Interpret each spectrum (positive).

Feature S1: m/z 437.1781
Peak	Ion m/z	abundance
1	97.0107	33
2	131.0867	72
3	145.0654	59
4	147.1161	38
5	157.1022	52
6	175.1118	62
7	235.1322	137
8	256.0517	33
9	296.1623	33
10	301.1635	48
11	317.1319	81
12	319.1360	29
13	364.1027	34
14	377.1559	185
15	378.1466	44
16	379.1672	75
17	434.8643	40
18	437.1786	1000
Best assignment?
Ion formula C20H30NaO9+; adduct and structure open. This scan alone may not settle the call. Observed at 251 s.

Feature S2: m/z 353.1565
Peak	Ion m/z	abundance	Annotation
1	76.0542	131
2	81.0714	120
3	107.0877	137
4	119.0509	124
5	129.0706	189	C10H9+
6	142.0740	107
7	143.0899	113
8	151.0738	100
9	151.1102	120
10	175.1105	186	C12H15O+
11	194.0925	100	C11H14O3+•
12	233.1155	148
13	235.1320	691	C14H19O3+
14	261.1827	103
15	293.1482	182
16	295.1534	137	C16H23O5+ (loss of H3NaO2)
17	328.9251	103
18	353.1572	1000	C16H26NaO7+ precursor
Which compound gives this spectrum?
Best ion formula, uncertain: C16H26NaO7+. This scan alone may not settle the call. Observed at 252 s.

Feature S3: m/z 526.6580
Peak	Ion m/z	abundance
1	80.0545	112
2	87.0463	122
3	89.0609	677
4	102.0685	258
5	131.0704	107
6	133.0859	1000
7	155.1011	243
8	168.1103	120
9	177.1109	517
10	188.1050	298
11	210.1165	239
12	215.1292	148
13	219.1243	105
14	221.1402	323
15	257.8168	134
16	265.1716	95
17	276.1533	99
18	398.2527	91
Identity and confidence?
Fragments with one fitting formula: 131.0704 C6H11O3+. No confident formula. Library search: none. Observed at 228 s.

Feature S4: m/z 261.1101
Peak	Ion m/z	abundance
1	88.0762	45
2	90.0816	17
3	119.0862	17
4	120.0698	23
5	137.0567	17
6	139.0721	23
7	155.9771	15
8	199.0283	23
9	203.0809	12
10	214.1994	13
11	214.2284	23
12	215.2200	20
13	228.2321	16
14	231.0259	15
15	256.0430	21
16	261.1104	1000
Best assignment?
Ion formula C13H18NaO4+; adduct and structure open. Another ion of the same compound would help confirm this. Observed at 245 s.

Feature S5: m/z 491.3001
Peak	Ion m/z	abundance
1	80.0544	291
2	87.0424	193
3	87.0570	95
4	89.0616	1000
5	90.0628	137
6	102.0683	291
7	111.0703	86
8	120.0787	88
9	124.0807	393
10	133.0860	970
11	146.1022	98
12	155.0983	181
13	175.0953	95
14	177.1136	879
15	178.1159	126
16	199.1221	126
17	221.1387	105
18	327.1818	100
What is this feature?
Best ion formula, uncertain: C28H43O7+. Another ion of the same compound would help confirm this. Much of the strong signal is not assigned to this ion. Observed at 226 s.

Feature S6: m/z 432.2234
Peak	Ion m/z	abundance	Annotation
1	131.0452	146
2	133.0613	174
3	142.0715	84
4	166.0470	74
5	175.1125	300
6	176.1165	191
7	178.1253	97
8	180.9226	77
9	202.1080	77	C9H16NO4+
10	223.0875	82
11	235.1338	1000	C14H19O3+
12	295.1532	501	C16H23O5+
13	296.1562	127
14	308.1042	72
15	337.2523	141
16	406.1587	82
17	412.3000	99
18	413.2835	97
Identity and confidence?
Best ion formula, uncertain: C20H34NO9+. Observed at 253 s.

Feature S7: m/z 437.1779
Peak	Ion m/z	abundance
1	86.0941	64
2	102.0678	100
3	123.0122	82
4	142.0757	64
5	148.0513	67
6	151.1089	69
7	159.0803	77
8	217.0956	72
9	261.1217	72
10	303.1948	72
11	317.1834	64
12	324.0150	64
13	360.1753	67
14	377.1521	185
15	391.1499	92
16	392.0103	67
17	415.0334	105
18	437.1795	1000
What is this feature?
Best ion formula, uncertain: C20H30NaO9+. Observed at 249 s.

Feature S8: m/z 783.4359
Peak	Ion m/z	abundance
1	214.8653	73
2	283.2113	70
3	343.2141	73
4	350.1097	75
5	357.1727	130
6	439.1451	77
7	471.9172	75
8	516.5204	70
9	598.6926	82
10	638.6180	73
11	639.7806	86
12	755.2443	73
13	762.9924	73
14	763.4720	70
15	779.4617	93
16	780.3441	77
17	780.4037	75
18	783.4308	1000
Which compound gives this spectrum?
Ion formula C35H68NaO17+; adduct and structure open. Another ion of the same compound would help confirm this. Observed at 240 s.

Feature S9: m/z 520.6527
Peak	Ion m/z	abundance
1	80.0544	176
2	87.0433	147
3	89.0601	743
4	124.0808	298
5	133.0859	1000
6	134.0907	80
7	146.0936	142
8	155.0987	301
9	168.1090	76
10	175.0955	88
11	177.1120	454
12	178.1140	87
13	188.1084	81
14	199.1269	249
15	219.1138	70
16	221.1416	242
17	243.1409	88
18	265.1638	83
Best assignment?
Fragments with one fitting formula: 89.0601 C4H9O2+, 87.0433 C4H7O2+. Commonly read as 89.0601 (polyethylene glycol unit), though other structures fit. No confident formula. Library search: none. Observed at 228 s.

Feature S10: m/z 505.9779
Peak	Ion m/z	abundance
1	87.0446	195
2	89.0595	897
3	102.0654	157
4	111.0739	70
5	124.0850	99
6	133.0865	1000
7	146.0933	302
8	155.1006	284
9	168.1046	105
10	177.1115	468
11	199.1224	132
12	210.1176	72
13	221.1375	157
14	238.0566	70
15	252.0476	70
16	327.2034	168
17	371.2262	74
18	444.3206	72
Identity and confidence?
Fragments with one fitting formula: 102.0654 C3H8N3O+, 89.0595 C4H9O2+, 87.0446 C4H7O2+. Commonly read as 89.0595 (polyethylene glycol unit), though other structures fit. No confident formula. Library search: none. Observed at 228 s.

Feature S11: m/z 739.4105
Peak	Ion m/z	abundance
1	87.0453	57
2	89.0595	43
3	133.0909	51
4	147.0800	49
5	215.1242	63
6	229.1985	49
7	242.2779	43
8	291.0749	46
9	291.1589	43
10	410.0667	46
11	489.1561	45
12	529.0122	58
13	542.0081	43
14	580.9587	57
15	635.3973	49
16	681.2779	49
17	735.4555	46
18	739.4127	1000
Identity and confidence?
Ion formula C33H64NaO16+; adduct and structure open. Another ion of the same compound would help confirm this. Observed at 238 s.

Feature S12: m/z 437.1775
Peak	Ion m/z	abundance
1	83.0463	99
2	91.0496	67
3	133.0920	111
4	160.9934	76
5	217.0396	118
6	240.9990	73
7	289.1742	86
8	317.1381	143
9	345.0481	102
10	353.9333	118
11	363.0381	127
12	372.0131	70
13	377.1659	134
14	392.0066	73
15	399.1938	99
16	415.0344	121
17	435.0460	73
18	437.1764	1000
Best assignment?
Best ion formula, uncertain: C20H30NaO9+. This scan alone may not settle the call. Observed at 248 s.

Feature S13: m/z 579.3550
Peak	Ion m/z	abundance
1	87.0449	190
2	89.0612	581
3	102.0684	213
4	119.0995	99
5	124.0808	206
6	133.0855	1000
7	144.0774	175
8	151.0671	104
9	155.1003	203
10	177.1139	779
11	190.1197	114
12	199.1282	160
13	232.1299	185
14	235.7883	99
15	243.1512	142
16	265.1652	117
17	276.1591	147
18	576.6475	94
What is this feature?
Best ion formula, uncertain: C32H51O9+. This scan alone may not settle the call. Observed at 234 s.

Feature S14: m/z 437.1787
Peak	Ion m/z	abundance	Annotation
1	105.0750	21
2	119.0861	23	C9H11+
3	129.0745	57
4	131.0874	24
5	133.1011	21
6	157.0983	35
7	175.1103	176
8	235.1328	218	C14H19O3+
9	236.1363	32
10	275.1601	22	C15H24NaO3+
11	295.1594	23
12	317.1430	83
13	341.1658	25
14	377.1591	244	C20H25O7+ (loss of H5NaO2)
15	378.1583	46
16	379.1633	24
17	419.2663	24
18	437.1784	1000
Which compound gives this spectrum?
Best ion formula, uncertain: C20H30NaO9+. Observed at 253 s.

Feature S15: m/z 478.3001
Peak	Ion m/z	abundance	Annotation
1	89.0608	83
2	107.0345	49	C3H7O4+
3	147.1199	38
4	151.0642	59
5	155.0975	54
6	193.0552	41
7	196.0907	44
8	218.1029	40
9	237.1665	39	C15H25S+
10	251.1318	40	C11H23O4S+
11	254.1525	43	C17H20NO+
12	380.3323	940	C27H42N+ (loss of H2O4S)
13	381.3325	194
14	382.3382	64
15	398.3455	293
16	399.3524	121
17	448.8028	41
18	478.2976	1000	C27H44NO4S+ precursor
Best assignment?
Best ion formula, uncertain: C27H44NO4S+. Likely class: Steroids and steroid derivatives. Observed at 235 s.

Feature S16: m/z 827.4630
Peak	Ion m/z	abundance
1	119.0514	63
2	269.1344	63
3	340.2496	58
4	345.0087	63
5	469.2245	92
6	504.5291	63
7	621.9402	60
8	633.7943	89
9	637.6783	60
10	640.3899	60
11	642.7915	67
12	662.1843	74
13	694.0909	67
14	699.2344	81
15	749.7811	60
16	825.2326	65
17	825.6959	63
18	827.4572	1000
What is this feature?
Ion formula C37H72NaO18+; adduct and structure open. Another ion of the same compound would help confirm this. Observed at 242 s.

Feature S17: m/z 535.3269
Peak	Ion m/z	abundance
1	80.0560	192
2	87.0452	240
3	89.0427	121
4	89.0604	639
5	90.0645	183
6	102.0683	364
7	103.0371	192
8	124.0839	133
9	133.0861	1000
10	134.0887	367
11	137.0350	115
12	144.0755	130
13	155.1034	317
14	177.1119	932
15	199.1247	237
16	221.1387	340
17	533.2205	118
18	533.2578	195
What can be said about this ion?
Best ion formula, uncertain: C30H47O8+. This scan alone may not settle the call. Observed at 230 s.

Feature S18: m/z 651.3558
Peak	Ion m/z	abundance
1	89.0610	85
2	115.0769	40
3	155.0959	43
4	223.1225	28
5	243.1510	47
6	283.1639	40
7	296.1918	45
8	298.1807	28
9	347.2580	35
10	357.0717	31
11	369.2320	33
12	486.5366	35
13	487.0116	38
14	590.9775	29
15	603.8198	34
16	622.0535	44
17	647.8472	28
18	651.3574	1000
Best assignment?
Ion formula C29H56NaO14+; adduct and structure open. Another ion of the same compound would help confirm this. Observed at 233 s.

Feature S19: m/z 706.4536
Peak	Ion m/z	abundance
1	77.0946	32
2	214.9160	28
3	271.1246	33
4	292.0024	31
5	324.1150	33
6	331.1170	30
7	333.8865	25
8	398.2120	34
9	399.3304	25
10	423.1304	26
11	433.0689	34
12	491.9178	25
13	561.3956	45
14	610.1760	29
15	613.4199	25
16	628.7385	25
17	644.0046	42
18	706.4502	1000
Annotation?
Best ion formula, uncertain: C39H64NO10+. Observed at 226 s.

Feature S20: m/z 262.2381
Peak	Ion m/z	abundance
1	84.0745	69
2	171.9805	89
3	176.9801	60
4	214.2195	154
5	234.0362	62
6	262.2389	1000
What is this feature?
Ion formula C14H32NO3+; adduct and structure open. This scan alone may not settle the call. Observed at 253 s.

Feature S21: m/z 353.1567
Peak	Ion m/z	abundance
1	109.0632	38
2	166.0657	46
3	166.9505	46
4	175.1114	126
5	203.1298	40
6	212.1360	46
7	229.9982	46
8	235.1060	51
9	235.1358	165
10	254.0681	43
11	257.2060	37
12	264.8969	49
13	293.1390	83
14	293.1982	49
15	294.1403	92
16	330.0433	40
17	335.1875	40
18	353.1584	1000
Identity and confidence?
Best ion formula, uncertain: C16H26NaO7+. This scan alone may not settle the call. Observed at 251 s.

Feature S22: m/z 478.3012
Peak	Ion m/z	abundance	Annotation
1	87.0387	39
2	89.0581	77
3	158.0924	28
4	210.1142	34
5	217.8538	30
6	237.0782	35
7	248.8678	30
8	256.0190	38
9	294.0850	29
10	295.1204	31
11	380.3321	1000	C27H42N+ (loss of H2O4S)
12	381.3328	286
13	398.3419	232	C27H44NO+ (loss of SO3)
14	399.3484	136
15	420.0408	38
16	457.1602	29
17	470.4822	28
18	478.2978	596	C27H44NO4S+ precursor
Which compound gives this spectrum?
Best ion formula, uncertain: C27H44NO4S+. This scan alone may not settle the call. Observed at 234 s.

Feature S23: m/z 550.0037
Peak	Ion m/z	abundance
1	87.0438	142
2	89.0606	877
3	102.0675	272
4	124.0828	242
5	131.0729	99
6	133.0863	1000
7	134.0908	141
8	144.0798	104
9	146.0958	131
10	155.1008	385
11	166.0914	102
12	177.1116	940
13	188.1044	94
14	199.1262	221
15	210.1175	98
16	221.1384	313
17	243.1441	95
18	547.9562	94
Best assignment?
Fragments with one fitting formula: 146.0958 C10H12N+, 144.0798 C10H10N+, 87.0438 C4H7O2+. No confident formula. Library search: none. Observed at 231 s.

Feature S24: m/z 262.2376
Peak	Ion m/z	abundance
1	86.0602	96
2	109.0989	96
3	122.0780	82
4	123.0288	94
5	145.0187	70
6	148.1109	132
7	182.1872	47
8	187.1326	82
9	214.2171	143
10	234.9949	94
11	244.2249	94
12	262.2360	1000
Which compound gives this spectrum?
Likely formula C14H31NO3 ([M+H]+, ion C14H32NO3+). Observed at 253 s.

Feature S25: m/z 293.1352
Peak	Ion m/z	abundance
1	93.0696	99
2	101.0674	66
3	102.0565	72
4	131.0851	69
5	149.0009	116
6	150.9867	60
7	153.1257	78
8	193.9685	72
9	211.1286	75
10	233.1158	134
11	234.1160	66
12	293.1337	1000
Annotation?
Best ion formula, uncertain: C14H22NaO5+. This scan alone may not settle the call. Observed at 250 s.

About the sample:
Organism: Homo sapiens
Mass spectrometer: maXis impact HD
Study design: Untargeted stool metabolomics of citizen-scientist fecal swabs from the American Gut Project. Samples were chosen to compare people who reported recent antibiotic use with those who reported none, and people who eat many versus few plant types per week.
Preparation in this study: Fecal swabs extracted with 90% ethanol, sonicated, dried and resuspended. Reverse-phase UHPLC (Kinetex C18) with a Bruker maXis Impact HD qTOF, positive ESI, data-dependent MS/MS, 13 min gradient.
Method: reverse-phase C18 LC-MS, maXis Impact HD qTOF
Extract: 90% ethanol-water
Material: stool (fecal swab)
Study: American Gut Phase 1 - Metabolomics
Tags: human, stool, fecal, metabolome
MassIVE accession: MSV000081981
